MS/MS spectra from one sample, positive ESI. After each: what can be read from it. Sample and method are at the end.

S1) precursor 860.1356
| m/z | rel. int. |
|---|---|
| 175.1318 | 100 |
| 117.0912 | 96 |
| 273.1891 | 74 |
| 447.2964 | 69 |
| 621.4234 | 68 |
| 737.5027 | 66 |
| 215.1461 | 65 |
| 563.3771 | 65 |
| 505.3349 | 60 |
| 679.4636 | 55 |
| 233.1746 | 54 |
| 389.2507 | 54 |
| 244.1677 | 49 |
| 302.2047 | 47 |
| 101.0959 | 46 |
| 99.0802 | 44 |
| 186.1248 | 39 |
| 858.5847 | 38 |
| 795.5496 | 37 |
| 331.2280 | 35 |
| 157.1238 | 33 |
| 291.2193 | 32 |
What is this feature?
Small ions: 117.0912 C6H13O2+, 101.0959 C6H13O+, 99.0802 C6H11O+. Elutes at 9.1 min.

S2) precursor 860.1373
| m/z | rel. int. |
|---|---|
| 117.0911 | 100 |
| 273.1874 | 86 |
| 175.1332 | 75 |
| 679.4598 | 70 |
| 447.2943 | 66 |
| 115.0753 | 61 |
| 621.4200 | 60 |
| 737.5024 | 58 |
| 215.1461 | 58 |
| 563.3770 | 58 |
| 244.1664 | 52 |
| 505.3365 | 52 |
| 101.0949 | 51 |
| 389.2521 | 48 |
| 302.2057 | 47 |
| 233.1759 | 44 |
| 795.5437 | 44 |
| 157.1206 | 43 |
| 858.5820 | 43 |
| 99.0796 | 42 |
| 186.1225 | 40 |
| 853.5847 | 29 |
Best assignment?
Small ions: 117.0911 C6H13O2+, 115.0753 C6H11O2+. Elutes at 9.1 min.

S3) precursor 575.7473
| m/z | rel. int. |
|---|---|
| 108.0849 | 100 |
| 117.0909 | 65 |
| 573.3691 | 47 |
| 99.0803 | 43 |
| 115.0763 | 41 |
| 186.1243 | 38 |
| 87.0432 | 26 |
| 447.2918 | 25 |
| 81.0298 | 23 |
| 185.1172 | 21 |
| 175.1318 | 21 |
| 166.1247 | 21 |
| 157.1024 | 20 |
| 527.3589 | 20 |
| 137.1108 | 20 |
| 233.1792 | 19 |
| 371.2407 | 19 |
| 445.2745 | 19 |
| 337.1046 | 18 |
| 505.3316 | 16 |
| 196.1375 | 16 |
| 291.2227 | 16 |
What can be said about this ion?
Small ions: 117.0909 C6H13O2+, 99.0803 C6H11O+. Elutes at 9.1 min.

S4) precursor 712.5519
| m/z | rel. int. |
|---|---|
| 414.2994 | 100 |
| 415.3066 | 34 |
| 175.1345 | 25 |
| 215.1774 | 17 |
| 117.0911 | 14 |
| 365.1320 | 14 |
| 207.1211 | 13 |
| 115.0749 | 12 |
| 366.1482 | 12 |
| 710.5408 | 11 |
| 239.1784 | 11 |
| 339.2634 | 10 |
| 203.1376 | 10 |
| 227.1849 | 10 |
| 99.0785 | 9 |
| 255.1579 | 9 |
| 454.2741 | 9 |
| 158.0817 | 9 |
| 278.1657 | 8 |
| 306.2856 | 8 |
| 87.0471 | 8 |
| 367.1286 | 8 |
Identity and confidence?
Tentative composition C44H74NO6+. Elutes at 9.1 min.
Fragment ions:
115.0749 C6H11O2+
117.0911 C6H13O2+
158.0817 C7H12NO3+
175.1345 C12H17N+•
239.1784 C18H23+
255.1579 C14H23O4+
414.2994 C26H40NO3+
415.3066 C26H41NO3+•

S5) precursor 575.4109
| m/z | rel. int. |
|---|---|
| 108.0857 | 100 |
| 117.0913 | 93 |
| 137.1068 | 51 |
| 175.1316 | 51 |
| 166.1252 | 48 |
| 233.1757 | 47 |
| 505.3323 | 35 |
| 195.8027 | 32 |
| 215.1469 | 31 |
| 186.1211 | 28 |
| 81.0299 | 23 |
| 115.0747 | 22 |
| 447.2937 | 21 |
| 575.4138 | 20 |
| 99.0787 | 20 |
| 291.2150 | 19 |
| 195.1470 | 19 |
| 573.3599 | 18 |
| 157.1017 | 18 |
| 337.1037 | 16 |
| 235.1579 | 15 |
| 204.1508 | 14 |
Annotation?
Small ions: 137.1068 C8H13N2+, 115.0747 C6H11O2+. Elutes at 9.1 min.

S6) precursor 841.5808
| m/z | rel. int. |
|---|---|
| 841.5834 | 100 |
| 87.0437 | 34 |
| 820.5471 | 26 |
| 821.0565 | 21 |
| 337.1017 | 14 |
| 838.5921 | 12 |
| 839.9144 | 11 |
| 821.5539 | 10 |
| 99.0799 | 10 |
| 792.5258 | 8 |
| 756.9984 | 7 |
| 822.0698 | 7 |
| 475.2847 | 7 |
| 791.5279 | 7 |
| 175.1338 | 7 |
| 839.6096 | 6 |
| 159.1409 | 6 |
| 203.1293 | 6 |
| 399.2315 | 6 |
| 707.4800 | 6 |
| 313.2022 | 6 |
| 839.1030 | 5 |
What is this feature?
Small ions: 99.0799 C6H11O+, 87.0437 C4H7O2+. Elutes at 9.2 min.

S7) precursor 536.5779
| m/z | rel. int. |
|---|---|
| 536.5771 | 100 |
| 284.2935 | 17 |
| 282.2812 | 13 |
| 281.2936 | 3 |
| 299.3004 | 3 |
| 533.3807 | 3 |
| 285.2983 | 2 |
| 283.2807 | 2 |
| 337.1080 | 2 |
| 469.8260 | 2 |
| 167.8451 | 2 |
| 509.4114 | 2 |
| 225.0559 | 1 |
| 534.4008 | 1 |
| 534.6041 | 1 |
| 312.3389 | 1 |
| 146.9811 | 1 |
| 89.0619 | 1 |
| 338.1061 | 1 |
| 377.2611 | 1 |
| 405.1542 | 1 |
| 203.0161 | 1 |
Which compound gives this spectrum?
Tentative composition C36H74NO+. A better scan would help confirm this. Elutes at 9.2 min.

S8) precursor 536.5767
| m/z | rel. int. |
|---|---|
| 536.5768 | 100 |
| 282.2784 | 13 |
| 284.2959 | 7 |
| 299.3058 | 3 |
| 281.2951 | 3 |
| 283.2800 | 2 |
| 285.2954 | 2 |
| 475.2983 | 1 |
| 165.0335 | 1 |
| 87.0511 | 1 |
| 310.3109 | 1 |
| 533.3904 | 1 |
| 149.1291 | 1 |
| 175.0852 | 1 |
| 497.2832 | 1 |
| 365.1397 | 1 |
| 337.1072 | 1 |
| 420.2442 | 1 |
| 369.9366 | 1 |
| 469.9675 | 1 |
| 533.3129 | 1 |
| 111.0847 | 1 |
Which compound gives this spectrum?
Tentative composition C36H74NO+. Elutes at 9.2 min.

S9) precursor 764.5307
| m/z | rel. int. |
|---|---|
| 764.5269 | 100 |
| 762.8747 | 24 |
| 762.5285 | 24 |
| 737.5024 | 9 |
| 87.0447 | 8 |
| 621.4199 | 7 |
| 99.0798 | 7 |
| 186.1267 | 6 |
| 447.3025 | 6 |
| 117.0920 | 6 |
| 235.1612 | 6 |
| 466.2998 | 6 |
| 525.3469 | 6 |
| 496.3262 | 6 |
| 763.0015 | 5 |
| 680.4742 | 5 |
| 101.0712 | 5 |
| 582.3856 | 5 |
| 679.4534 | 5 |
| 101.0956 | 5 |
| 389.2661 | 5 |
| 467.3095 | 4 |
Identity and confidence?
Small ions: 101.0956 C6H13O+, 101.0712 C4H9N2O+, 99.0798 C6H11O+. Elutes at 9.2 min.

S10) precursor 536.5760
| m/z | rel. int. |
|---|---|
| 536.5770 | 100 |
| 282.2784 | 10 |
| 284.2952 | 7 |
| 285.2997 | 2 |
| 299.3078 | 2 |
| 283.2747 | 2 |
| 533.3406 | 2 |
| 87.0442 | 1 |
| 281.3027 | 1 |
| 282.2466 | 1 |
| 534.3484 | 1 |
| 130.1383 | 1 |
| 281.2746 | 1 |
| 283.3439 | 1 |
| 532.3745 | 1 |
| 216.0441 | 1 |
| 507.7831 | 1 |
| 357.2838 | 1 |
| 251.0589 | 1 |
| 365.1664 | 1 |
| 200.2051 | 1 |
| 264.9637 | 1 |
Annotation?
Ion C36H74NO+, likely [M+H]+ of C36H73NO; structure open. Elutes at 9.2 min.

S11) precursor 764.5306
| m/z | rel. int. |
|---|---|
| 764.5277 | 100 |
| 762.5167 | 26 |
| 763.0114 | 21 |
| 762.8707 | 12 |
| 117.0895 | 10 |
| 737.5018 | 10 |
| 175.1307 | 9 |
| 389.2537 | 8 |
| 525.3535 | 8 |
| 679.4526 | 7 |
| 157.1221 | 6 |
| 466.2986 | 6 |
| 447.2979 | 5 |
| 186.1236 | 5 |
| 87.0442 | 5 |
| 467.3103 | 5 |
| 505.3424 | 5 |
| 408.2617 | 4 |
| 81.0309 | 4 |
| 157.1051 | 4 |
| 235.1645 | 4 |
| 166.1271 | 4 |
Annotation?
Small ions: 157.1221 C9H17O2+, 87.0442 C4H7O2+. Elutes at 9.2 min.

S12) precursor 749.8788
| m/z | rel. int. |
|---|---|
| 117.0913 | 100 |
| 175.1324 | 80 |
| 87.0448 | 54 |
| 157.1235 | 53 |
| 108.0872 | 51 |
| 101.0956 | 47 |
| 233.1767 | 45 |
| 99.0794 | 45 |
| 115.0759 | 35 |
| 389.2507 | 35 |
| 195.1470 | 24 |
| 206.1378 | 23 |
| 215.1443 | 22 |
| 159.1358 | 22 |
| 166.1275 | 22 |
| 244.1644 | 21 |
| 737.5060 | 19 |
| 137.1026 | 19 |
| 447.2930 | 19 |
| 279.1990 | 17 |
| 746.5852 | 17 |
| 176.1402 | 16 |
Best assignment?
Small ions: 101.0956 C6H13O+. Elutes at 9.2 min.

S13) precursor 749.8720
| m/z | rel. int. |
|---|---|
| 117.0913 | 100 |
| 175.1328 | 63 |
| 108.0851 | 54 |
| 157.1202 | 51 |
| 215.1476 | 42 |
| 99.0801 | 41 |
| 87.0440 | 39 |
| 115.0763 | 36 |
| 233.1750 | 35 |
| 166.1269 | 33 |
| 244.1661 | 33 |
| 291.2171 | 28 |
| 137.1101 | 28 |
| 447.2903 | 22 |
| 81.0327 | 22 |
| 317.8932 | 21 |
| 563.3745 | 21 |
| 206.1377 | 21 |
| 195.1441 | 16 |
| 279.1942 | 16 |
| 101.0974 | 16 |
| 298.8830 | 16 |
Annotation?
Small ions: 117.0913 C6H13O2+, 99.0801 C6H11O+, 87.0440 C4H7O2+. Elutes at 9.2 min.

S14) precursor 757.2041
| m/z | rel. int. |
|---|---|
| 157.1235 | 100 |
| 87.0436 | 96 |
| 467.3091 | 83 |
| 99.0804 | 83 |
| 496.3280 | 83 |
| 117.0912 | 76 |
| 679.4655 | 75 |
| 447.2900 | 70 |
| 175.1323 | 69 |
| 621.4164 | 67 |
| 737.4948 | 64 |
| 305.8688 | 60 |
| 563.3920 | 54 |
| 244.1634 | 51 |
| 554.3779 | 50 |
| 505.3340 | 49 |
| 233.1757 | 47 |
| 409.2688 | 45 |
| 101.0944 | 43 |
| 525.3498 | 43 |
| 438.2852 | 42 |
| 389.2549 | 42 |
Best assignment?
Small ions: 117.0912 C6H13O2+, 99.0804 C6H11O+, 87.0436 C4H7O2+. Elutes at 9.2 min.

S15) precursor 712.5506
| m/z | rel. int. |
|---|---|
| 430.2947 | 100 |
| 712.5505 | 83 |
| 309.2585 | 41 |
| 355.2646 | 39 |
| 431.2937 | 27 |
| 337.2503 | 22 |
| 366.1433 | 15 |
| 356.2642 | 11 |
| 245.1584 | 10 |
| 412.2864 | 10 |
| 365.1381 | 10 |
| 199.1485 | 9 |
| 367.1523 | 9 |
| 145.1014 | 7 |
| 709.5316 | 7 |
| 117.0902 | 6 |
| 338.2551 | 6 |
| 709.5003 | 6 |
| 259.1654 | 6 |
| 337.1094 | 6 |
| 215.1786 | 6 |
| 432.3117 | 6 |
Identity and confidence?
Ion formula C44H74NO6+; adduct and structure open. A better scan would help confirm this. Elutes at 9.2 min.

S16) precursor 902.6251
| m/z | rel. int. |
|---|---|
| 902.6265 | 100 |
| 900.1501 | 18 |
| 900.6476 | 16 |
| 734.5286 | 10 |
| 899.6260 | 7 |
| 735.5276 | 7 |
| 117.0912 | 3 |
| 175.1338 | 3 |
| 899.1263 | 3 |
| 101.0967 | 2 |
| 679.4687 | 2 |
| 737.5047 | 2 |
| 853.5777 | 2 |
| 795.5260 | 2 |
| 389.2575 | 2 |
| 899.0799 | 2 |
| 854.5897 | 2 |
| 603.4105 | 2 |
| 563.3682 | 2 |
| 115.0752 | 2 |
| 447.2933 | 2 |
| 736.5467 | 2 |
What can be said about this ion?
Small ions: 117.0912 C6H13O2+, 115.0752 C6H11O2+. Elutes at 9.2 min.

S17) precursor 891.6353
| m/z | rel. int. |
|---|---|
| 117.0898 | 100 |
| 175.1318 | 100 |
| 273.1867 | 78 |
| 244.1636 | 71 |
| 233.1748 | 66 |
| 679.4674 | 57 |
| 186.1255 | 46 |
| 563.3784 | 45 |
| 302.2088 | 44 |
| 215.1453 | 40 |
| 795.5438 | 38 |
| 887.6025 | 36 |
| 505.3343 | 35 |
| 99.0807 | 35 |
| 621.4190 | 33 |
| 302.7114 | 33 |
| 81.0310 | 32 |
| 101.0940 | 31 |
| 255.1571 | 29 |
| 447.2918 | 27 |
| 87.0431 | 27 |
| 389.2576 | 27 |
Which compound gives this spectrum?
Small ions: 99.0807 C6H11O+. Elutes at 9.3 min.

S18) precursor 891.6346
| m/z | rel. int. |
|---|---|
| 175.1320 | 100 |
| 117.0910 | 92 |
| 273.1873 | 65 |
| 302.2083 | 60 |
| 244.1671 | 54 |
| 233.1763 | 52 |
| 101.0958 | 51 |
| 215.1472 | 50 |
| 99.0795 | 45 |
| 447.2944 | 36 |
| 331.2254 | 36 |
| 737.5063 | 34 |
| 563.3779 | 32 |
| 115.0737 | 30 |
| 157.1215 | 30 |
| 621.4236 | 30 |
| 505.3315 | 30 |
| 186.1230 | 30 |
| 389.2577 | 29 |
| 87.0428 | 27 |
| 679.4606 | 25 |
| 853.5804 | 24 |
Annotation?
Small ions: 157.1215 C9H17O2+, 117.0910 C6H13O2+, 101.0958 C6H13O+. Elutes at 9.3 min.

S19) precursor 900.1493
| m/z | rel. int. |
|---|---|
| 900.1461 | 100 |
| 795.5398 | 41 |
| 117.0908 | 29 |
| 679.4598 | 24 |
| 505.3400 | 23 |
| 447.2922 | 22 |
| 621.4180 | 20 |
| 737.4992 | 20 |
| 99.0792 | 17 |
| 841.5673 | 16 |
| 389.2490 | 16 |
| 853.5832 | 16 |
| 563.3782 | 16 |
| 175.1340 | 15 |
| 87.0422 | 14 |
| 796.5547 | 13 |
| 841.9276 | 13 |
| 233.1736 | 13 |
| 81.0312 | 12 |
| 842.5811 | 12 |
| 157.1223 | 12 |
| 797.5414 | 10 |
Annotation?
Small ions: 157.1223 C9H17O2+, 117.0908 C6H13O2+. Elutes at 9.3 min.

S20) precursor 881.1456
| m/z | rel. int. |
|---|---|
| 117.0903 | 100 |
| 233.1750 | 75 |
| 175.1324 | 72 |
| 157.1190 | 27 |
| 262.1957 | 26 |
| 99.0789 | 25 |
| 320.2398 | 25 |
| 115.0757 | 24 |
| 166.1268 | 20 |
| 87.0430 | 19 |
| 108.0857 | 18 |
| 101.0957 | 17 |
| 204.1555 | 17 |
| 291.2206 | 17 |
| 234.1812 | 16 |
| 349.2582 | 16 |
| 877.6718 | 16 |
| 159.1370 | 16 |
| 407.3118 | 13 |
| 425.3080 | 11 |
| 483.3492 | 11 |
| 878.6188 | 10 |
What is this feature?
Small ions: 117.0903 C6H13O2+, 101.0957 C6H13O+. Elutes at 9.3 min.

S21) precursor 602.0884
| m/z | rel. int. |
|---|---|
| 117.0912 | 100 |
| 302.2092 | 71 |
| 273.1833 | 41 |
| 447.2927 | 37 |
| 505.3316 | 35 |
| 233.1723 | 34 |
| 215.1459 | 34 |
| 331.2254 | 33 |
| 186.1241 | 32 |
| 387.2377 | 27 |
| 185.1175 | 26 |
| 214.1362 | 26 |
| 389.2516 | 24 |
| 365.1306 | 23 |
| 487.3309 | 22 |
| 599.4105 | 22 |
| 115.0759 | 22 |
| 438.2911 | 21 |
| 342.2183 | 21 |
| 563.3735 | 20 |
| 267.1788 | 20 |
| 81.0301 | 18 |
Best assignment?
Small ions: 117.0912 C6H13O2+. Elutes at 9.3 min.

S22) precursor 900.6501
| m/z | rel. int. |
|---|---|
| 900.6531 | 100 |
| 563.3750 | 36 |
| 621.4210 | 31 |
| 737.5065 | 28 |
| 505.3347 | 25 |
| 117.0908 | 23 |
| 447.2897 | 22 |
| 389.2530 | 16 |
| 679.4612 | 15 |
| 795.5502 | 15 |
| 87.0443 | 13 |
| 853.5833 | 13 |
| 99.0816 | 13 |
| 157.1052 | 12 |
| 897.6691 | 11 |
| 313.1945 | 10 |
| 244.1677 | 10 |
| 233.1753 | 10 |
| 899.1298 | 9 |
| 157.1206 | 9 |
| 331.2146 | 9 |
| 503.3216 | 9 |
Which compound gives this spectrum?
Small ions: 117.0908 C6H13O2+, 87.0443 C4H7O2+. Elutes at 9.3 min.

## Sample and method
Organism: Homo sapiens
Acquired on: maXis
Material: feces
Data set: Danone fermentation study
MassIVE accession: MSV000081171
